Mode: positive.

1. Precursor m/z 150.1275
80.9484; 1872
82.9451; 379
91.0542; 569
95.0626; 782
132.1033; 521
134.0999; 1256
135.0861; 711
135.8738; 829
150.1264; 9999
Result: Neutral losses: C3H9N to 91.0542. Fragments with one fitting formula: 91.0542 C7H7+. Commonly read as 91.0542 (benzyl or tropylium), though other structures fit. Formula: undetermined. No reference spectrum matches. tR 847 s.

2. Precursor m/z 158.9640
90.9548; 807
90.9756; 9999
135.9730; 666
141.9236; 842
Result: Reads as inorganic or metal-containing ion. tR 850 s.

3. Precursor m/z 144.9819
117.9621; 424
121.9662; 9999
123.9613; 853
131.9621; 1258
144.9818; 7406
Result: Reads as inorganic or metal-containing ion. tR 852 s.

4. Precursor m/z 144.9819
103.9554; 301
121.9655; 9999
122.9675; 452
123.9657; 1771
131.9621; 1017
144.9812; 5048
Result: Reads as inorganic or metal-containing ion. tR 854 s.

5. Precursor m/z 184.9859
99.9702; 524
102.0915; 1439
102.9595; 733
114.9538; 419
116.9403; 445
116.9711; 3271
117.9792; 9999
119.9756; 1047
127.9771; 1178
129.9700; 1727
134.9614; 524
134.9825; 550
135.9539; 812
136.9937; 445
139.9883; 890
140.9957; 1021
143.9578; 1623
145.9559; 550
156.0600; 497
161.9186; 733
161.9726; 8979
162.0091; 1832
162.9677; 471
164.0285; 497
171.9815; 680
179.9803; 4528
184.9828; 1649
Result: Reads as inorganic or metal-containing ion. tR 855 s.

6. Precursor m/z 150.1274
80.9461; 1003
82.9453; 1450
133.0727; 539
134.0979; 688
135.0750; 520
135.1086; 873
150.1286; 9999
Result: Ion formula probably C10H16N+. This scan alone may not settle the call. tR 855 s.

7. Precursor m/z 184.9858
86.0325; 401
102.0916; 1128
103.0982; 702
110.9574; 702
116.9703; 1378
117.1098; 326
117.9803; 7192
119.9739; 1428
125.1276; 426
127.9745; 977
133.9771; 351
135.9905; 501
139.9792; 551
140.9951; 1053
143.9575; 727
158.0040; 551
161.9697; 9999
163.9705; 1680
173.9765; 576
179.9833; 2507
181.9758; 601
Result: Reads as inorganic or metal-containing ion. tR 856 s.

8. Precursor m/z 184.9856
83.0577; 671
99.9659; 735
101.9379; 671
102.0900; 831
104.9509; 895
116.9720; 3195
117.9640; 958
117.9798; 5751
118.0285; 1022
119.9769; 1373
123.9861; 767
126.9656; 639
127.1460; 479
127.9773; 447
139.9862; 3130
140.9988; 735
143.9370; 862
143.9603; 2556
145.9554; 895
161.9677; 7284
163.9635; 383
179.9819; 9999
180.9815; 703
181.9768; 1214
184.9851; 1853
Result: Reads as inorganic or metal-containing ion. tR 858 s.

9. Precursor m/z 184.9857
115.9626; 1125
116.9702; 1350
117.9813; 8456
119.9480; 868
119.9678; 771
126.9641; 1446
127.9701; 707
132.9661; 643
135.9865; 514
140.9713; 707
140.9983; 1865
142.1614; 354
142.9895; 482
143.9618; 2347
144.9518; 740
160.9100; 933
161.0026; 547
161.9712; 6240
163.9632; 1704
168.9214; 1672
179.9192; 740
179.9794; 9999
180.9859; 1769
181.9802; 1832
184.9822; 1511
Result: Reads as inorganic or metal-containing ion. tR 860 s.

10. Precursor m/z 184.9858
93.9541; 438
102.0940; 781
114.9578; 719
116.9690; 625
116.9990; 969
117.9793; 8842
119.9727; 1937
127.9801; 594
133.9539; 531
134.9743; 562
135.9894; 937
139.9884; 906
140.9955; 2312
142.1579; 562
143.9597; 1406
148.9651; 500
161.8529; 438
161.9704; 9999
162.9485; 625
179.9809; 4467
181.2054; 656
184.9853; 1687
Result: Reads as inorganic or metal-containing ion. tR 861 s.

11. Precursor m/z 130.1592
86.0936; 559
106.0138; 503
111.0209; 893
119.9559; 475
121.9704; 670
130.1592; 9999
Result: Ion formula probably C8H20N+. tR 861 s.

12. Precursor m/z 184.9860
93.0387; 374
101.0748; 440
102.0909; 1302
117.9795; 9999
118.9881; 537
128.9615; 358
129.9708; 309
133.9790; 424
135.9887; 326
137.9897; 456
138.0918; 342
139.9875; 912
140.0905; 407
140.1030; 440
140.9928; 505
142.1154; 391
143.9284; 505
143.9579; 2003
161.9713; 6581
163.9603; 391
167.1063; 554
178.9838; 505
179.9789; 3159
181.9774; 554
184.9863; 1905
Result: Reads as inorganic or metal-containing ion. tR 861 s.

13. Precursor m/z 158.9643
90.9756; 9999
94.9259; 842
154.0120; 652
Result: Likely salt cluster ion: C2H2O4Na3+. This scan alone may not settle the call. tR 862 s.

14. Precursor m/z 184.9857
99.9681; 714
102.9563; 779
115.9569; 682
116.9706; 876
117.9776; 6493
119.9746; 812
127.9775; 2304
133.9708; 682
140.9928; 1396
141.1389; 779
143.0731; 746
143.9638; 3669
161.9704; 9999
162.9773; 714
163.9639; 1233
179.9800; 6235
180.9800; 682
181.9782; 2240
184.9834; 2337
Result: Reads as inorganic or metal-containing ion. tR 863 s.

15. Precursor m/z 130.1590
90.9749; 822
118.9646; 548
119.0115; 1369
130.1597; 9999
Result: Ion formula probably C8H20N+. tR 863 s.

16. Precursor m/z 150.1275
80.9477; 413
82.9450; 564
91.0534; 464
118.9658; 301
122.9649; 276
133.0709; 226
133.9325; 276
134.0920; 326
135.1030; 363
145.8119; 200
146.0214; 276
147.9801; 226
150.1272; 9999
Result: Ion formula probably C10H16N+. tR 864 s.

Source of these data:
Mass spectrometer: maXis
Run type: blank
Title: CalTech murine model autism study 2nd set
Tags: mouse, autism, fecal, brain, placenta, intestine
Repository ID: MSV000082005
